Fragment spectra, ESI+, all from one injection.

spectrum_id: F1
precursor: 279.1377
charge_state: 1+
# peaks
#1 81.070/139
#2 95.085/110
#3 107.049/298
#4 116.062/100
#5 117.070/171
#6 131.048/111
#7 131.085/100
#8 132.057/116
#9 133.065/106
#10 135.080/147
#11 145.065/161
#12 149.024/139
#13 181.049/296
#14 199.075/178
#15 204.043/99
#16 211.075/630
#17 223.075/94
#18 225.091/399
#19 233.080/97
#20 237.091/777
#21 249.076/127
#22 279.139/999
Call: Best ion formula, uncertain: C19H19O2+. (p = 0.80). Observed at 173 s.
Structure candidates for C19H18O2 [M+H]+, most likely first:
  Oc1ccc2cc1Oc1ccc(cc1)CCC=CC=CC2 19%
  Oc1ccc2cc1-c1cc(ccc1O)CCC=CC=CC2 8%
  C=Cc1cc(O)ccc1C1=Cc2ccc(O)cc2CCC1 3%
  none of these 70%
Peaks:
  81.070: C6H9+
  95.085: C7H11+
  107.049: C7H7O+
  116.062: C9H8+•
  117.070: C9H9+
  131.048: C9H7O+
  131.085: C10H11+
  132.057: C9H8O+•
  133.065: C9H9O+
  135.080: C9H11O+
  145.065: C10H9O+
  199.075: C13H11O2+ loss of C6H8
  211.075: C14H11O2+ loss of C5H8
  223.075: C15H11O2+ loss of C4H8
  225.091: C15H13O2+ loss of C4H6
  237.091: C16H13O2+ loss of C3H6
  279.139: C19H19O2+ precursor

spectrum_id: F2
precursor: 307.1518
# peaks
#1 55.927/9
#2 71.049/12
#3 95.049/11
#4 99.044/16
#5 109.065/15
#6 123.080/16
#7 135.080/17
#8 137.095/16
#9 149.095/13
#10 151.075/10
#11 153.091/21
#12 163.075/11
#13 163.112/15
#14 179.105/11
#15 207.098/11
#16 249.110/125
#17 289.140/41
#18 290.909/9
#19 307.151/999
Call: Best ion formula, uncertain: C15H24NaO5+. (p = 0.78). Observed at 169 s.
Peaks:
  71.049: C4H7O+
  95.049: C6H7O+
  99.044: C5H7O2+
  109.065: C7H9O+
  123.080: C8H11O+
  135.080: C9H11O+
  137.095: C9H13O+
  149.095: C10H13O+
  151.075: C9H11O2+
  153.091: C9H13O2+
  163.075: C10H11O2+
  163.112: C11H15O+
  207.098: C10H16NaO3+
  249.110: C12H18NaO4+ loss of C3H6O
  289.140: C15H22NaO4+ loss of H2O
  307.151: C15H24NaO5+ precursor

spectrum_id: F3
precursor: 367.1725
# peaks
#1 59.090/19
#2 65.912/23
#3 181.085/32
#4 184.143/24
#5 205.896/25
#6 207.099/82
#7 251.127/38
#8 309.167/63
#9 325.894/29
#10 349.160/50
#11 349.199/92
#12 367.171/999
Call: Best ion formula, uncertain: C17H28NaO7+. Observed at 169 s.

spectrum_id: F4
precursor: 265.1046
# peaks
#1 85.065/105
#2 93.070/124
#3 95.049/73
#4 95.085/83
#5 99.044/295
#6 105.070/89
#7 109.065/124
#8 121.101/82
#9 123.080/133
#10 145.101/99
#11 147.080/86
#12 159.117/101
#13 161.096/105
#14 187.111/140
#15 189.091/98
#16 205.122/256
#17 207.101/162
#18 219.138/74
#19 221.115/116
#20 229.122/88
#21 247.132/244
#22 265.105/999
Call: Likely formula C12H18O5 ([M+Na]+, ion C12H18NaO5+). (p = 0.80). Observed at 175 s.
Peaks:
  85.065: C5H9O+
  93.070: C7H9+
  95.049: C6H7O+
  95.085: C7H11+
  99.044: C5H7O2+
  105.070: C8H9+
  109.065: C7H9O+
  121.101: C9H13+
  123.080: C8H11O+
  145.101: C11H13+
  147.080: C10H11O+
  161.096: C11H13O+
  189.091: C12H13O2+ loss of H5NaO3
  207.101: C12H15O3+ loss of H3NaO2
  221.115: C11H18NaO3+ loss of CO2
  265.105: C12H18NaO5+ precursor

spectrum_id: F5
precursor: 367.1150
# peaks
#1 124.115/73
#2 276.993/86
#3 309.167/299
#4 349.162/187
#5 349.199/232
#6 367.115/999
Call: Best ion formula, uncertain: C19H20NaO6+. Another ion of the same compound would help confirm this. Observed at 170 s.

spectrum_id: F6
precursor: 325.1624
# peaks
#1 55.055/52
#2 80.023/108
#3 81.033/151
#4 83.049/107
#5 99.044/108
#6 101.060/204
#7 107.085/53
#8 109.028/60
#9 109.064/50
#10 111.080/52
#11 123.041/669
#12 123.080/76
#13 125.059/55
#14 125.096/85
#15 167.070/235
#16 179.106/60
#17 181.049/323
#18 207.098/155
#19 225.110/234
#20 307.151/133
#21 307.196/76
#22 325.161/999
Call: Neutral losses: H2O to 307.151. Low-mass fragments fit 125.096 C8H13O+, 123.080 C8H11O+, 111.080 C7H11O+, 109.064 C7H9O+, 109.028 C6H5O2+, 107.085 C8H11+, 101.060 C5H9O2+, 99.044 C5H7O2+, 83.049 C5H7O+, 81.033 C5H5O+. Formula: undetermined. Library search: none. Observed at 185 s.

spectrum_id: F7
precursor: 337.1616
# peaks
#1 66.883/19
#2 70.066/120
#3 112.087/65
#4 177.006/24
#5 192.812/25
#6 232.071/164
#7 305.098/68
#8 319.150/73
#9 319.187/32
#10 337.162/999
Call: Neutral losses: H2O to 319.150. Tentative formulas, best first: C14H21N6O4+ (score 0.80, explains 59%). The first would be C14H20N6O4 as [M+H]+. If C14H21N6O4+: fragments: 319.150 C14H19N6O3+, 232.071 C11H10N3O3+, 112.087 C5H10N3+, 70.066 C4H8N+. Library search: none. Observed at 170 s.

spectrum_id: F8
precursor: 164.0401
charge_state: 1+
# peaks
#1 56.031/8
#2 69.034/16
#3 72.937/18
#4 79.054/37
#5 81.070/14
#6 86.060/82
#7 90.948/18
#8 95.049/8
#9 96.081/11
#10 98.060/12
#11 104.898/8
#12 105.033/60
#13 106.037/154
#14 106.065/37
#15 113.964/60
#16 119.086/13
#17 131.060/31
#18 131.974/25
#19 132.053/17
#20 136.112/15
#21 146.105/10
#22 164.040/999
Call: Low-mass fragments fit 131.060 C8H7N2+. Formula: undetermined. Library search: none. Observed at 177 s.

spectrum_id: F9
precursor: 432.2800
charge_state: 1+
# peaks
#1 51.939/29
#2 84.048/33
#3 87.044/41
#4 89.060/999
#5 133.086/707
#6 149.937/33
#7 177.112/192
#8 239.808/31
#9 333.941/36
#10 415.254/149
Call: Likely Nonaethylene glycol, OCCOCCOCCOCCOCCOCCOCCOCCOCCO (C18H38O10, [M+NH4]+). Class: Organooxygen compounds. (p = 0.87). Observed at 160 s.
Structure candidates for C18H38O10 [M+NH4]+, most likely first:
  Nonaethylene glycol, OCCOCCOCCOCCOCCOCCOCCOCCOCCO 87%
  none of these 13%
Peaks:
  87.044: C4H7O2+
  89.060: C4H9O2+ (piece *CCOCCO)
  133.086: C6H13O3+ (piece *CCOCCOCCO)
  177.112: C8H17O4+ (piece *CCOCCOCCOCCO)
  415.254: C18H39O10+ loss of NH3

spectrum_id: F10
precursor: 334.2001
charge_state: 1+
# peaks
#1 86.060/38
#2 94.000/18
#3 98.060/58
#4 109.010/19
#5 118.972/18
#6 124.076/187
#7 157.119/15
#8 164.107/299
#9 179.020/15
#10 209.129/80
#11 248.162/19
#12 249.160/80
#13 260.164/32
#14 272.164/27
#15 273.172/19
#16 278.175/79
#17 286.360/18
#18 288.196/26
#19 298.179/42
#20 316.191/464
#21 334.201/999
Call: Best ion formula, uncertain: C19H28NO4+. (p = 0.78). Observed at 169 s.
Structure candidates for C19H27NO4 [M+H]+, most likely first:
  Drotebanol, COc1ccc2c(c1OC)C13CCN(C)C(C2)C1(O)CCC(O)C3 18%
  none of these 82%
Peaks:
  86.060: C4H8NO+
  98.060: C5H8NO+
  124.076: C7H10NO+
  164.107: C10H14NO+
  260.164: C16H22NO2+ loss of C3H6O2
  272.164: C17H22NO2+ loss of C2H6O2
  278.175: C16H24NO3+ loss of C3H4O
  288.196: C18H26NO2+ loss of CH2O2
  316.191: C19H26NO3+ loss of H2O
  334.201: C19H28NO4+ precursor

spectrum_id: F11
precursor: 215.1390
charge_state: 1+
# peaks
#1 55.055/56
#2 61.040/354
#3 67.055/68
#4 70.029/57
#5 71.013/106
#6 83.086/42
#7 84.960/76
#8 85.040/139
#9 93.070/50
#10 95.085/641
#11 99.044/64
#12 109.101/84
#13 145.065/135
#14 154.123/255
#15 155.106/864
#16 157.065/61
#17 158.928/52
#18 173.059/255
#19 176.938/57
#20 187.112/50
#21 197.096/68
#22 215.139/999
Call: Tentatively Dethiobiotin, CC1NC(=O)NC1CCCCCC(=O)O (C10H18N2O3, [M+H]+). (p = 0.57). Observed at 153 s.
Structure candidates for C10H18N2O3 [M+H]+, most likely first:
  Dethiobiotin, CC1NC(=O)NC1CCCCCC(=O)O 57%
  none of these 43%
Peaks:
  55.055: C4H7+
  67.055: C5H7+
  70.029: C3H4NO+
  71.013: C3H3O2+
  83.086: C6H11+
  85.040: C3H5N2O+
  93.070: C7H9+
  95.085: C7H11+
  99.044: C5H7O2+
  109.101: C8H13+
  154.123: C9H16NO+ loss of CH3NO2
  155.106: C9H15O2+ loss of CH4N2O
  215.139: C10H19N2O3+ precursor

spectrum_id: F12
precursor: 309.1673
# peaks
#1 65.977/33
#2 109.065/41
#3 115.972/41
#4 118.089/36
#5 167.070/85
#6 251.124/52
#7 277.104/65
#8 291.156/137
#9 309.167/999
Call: Best ion formula, uncertain: C15H26NaO5+. (p = 0.75). Observed at 153 s.
Peaks:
  109.065: C7H9O+
  167.070: C9H11O3+
  291.156: C15H24NaO4+ loss of H2O
  309.167: C15H26NaO5+ precursor

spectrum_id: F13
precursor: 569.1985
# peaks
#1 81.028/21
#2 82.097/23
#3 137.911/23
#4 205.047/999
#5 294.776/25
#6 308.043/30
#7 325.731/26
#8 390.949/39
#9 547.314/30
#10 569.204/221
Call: Best ion formula, uncertain: C28H34NaO11+. (p = 0.71). Observed at 177 s.
Peaks:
  205.047: C9H10NaO4+
  569.204: C28H34NaO11+ precursor

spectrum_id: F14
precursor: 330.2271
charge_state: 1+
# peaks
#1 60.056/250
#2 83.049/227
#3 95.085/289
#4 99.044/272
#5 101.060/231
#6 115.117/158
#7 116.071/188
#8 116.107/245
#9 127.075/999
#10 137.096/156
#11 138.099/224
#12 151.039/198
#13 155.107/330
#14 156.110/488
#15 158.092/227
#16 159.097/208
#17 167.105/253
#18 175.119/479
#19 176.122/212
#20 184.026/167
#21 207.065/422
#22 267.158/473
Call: Low-mass fragments fit 155.107 C9H15O2+, 137.096 C9H13O+, 127.075 C7H11O2+, 116.071 C5H10NO2+, 101.060 C5H9O2+, 99.044 C5H7O2+, 95.085 C7H11+, 83.049 C5H7O+. Formula: undetermined. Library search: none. Observed at 176 s.

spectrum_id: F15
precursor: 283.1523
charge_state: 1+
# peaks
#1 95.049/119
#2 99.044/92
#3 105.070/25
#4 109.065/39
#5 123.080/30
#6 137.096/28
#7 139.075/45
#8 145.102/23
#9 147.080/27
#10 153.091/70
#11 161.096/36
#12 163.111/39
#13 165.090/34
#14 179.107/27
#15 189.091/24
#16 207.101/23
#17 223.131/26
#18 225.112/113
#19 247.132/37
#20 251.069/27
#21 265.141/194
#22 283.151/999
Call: Neutral losses: H2O to 265.141, 2 H2O to 247.132, C2H4O2 to 223.131, C6H10O4 to 137.096. Low-mass fragments fit 163.111 C11H15O+, 153.091 C9H13O2+, 145.102 C11H13+, 137.096 C9H13O+, 123.080 C8H11O+, 109.065 C7H9O+, 99.044 C5H7O2+, 95.049 C6H7O+. Formula: undetermined. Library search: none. Observed at 167 s.

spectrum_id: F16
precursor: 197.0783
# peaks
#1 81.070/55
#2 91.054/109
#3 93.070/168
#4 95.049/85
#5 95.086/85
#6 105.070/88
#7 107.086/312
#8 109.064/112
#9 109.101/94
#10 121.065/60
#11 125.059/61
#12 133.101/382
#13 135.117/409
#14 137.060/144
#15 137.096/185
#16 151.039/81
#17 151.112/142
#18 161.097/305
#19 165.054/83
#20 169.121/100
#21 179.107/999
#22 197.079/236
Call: Best ion formula, uncertain: C8H14NaO4+. Some main peaks are unassigned, so the spectrum may be mixed. Observed at 164 s.

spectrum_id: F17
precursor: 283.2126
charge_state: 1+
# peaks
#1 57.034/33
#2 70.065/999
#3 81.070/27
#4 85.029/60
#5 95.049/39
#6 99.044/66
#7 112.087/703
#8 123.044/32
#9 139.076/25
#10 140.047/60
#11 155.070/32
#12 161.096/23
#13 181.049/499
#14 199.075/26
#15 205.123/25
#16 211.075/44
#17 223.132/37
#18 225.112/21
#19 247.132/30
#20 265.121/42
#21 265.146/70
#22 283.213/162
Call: Low-mass fragments fit 112.087 C5H10N3+, 70.065 C4H8N+. Formula: undetermined. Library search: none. Observed at 182 s.

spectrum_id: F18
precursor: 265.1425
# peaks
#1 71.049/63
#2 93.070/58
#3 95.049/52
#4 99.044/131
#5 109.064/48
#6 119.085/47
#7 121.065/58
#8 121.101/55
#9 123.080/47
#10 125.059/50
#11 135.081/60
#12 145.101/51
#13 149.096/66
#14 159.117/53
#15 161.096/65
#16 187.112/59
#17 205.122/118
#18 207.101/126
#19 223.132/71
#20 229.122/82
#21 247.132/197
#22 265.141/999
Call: Neutral losses: H2O to 247.132, 2 H2O to 229.122, C2H2O to 223.132, C2H4O2 to 205.122. Low-mass fragments fit 159.117 C12H15+, 149.096 C10H13O+, 145.101 C11H13+, 135.081 C9H11O+, 125.059 C7H9O2+, 123.080 C8H11O+, 121.101 C9H13+, 121.065 C8H9O+, 119.085 C9H11+, 109.064 C7H9O+, 99.044 C5H7O2+, 95.049 C6H7O+, 93.070 C7H9+, 71.049 C4H7O+. Formula: undetermined. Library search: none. Observed at 184 s.

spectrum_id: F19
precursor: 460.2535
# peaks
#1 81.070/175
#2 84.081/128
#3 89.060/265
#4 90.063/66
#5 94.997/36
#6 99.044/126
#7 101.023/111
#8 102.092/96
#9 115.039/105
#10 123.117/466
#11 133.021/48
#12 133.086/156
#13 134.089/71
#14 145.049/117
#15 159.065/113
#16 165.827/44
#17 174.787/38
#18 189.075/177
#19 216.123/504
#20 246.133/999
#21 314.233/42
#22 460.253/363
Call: Likely formula C22H37NO9 ([M+H]+, ion C22H38NO9+). (p = 0.84). Observed at 167 s.
Structure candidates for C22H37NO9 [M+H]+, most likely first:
  COC(=O)CCC(=O)OC1CC(C)(C)N(CCOC(=O)CCC(=O)OCCO)C(C)(C)C1 (in silico) 20%
  none of these 80%
Peaks:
  81.070: C6H9+
  84.081: C5H10N+
  89.060: C4H9O2+
  99.044: C5H7O2+
  101.023: C4H5O3+
  102.092: C5H12NO+
  115.039: C5H7O3+
  123.117: C9H15+
  133.086: C6H13O3+
  145.049: C6H9O4+
  159.065: C7H11O4+
  189.075: C8H13O5+
  216.123: C10H18NO4+
  246.133: C11H20NO5+
  314.233: C17H32NO4+
  460.253: C22H38NO9+ precursor

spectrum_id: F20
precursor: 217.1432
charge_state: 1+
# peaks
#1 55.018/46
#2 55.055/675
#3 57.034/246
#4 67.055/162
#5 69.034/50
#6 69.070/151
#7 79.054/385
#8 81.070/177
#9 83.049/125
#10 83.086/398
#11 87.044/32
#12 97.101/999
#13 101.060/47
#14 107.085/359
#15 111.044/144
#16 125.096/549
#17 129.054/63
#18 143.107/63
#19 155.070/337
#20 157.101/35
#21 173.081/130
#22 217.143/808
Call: A weak lead: MG 8:0;O, C11H22O5, [M+H-H2O]+. (p = 0.94). Observed at 165 s.
Peaks:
  55.018: C3H3O+
  55.055: C4H7+
  57.034: C3H5O+
  67.055: C5H7+
  69.034: C4H5O+
  69.070: C5H9+
  79.054: C6H7+
  81.070: C6H9+
  83.049: C5H7O+
  83.086: C6H11+
  97.101: C7H13+
  101.060: C5H9O2+
  107.085: C8H11+
  111.044: C6H7O2+
  125.096: C8H13O+ loss of C3H8O3
  129.054: C6H9O3+ loss of C5H12O
  143.107: C8H15O2+ loss of C3H6O2
  155.070: C8H11O3+ loss of C3H10O
  173.081: C8H13O4+ loss of C3H8
  217.143: C11H21O4+ precursor

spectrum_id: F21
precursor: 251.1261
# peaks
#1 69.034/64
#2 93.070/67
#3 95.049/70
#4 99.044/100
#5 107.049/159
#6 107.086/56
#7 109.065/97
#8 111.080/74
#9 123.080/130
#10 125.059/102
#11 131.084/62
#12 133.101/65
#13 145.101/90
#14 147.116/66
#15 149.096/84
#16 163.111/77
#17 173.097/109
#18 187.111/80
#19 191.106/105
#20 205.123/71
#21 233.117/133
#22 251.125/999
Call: Low-mass fragments fit 149.096 C10H13O+, 147.116 C11H15+, 145.101 C11H13+, 133.101 C10H13+, 125.059 C7H9O2+, 123.080 C8H11O+, 111.080 C7H11O+, 109.065 C7H9O+, 107.086 C8H11+, 107.049 C7H7O+, 99.044 C5H7O2+, 95.049 C6H7O+, 93.070 C7H9+, 69.034 C4H5O+. Formula: undetermined. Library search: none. Observed at 159 s.

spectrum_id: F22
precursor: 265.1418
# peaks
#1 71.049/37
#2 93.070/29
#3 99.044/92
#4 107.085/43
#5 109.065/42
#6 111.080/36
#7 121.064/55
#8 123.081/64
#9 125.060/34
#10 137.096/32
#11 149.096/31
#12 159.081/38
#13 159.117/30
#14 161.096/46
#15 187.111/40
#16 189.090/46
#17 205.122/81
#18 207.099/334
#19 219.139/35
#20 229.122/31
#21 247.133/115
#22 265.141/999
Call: Best ion formula, uncertain: C13H22NaO4+. This scan alone may not settle the call. (p = 0.69). Observed at 161 s.
Peaks:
  71.049: C4H7O+
  93.070: C7H9+
  99.044: C5H7O2+
  107.085: C8H11+
  109.065: C7H9O+
  111.080: C7H11O+
  121.064: C8H9O+
  123.081: C8H11O+
  125.060: C7H9O2+
  137.096: C9H13O+
  149.096: C10H13O+
  159.081: C11H11O+
  159.117: C12H15+
  161.096: C11H13O+
  187.111: C13H15O+ loss of H7NaO3
  205.122: C13H17O2+ loss of H5NaO2
  207.099: C10H16NaO3+ loss of C3H6O
  265.141: C13H22NaO4+ precursor

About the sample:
Source given for the study: environmental samples
Mass spectrometer: Q Exactive
Preparation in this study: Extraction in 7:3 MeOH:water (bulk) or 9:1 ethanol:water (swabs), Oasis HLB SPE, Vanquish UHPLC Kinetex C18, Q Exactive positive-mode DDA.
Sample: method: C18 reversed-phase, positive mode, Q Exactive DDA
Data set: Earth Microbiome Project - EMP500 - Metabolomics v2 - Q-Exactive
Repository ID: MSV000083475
